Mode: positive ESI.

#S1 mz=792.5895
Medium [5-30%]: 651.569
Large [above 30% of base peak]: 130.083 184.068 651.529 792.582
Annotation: Losses from the precursor: C2H8NO4P to 651.569. Ion formula probably C46H83NO7P+. Observed at 1.4 min.

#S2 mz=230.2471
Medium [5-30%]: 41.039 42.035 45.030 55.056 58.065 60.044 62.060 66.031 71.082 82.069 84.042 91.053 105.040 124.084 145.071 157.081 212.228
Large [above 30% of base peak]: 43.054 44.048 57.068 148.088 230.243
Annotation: Fragments with one fitting formula: 62.060 C2H8NO+, 60.044 C2H6NO+, 58.065 C3H8N+, 57.068 C4H9+, 44.048 C2H6N+, 43.054 C3H7+. No formula scored well. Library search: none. Observed at 1.3 min.

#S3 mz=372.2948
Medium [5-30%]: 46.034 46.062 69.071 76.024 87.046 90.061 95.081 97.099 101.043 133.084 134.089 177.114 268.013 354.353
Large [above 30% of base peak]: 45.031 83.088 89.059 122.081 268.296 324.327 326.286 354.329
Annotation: Fragments with one fitting formula: 122.081 C4H12NO3+, 89.059 C4H9O2+, 69.071 C5H9+. No formula scored well. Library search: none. The spectrum may be mixed. Observed at 1.4 min.

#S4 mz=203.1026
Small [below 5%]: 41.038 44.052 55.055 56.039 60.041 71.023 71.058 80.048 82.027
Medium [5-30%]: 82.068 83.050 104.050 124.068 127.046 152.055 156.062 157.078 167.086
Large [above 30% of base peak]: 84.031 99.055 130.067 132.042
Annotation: Fragments with one fitting formula: 99.055 C4H7N2O+, 83.050 C5H7O+. No formula scored well. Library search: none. Observed at 1.4 min.

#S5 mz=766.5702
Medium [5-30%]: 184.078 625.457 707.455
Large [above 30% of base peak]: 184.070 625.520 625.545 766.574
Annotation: Ion formula probably C44H81NO7P+. A better scan would help confirm this. Confidence 0.79. Observed at 1.4 min.

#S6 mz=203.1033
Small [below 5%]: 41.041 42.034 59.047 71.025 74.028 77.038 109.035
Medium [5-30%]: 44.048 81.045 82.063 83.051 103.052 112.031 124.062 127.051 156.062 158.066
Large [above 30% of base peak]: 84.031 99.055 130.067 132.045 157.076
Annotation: Fragments with one fitting formula: 99.055 C4H7N2O+, 81.045 C4H5N2+, 44.048 C2H6N+. No formula scored well. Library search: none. Observed at 1.3 min.

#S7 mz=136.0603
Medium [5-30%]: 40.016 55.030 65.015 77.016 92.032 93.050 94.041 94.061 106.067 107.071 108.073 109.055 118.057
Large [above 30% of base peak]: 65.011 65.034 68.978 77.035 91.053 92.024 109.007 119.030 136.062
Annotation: The ion is C5H6N5+. A better scan would help confirm this. Some main peaks are unassigned, so the spectrum may be mixed. Observed at 1.4 min.

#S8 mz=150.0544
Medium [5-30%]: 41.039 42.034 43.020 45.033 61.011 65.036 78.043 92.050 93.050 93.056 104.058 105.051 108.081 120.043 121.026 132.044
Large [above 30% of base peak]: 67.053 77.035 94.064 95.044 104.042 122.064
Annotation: Losses from the precursor: H2O to 132.044, CH2O to 120.043. The ion is C8H8NO2+. Some main peaks are unassigned, so the spectrum may be mixed. Observed at 1.4 min.

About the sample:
Source: Homo sapiens
Mass spectrometer: ABI Sciex 6600 TripleTOF
Study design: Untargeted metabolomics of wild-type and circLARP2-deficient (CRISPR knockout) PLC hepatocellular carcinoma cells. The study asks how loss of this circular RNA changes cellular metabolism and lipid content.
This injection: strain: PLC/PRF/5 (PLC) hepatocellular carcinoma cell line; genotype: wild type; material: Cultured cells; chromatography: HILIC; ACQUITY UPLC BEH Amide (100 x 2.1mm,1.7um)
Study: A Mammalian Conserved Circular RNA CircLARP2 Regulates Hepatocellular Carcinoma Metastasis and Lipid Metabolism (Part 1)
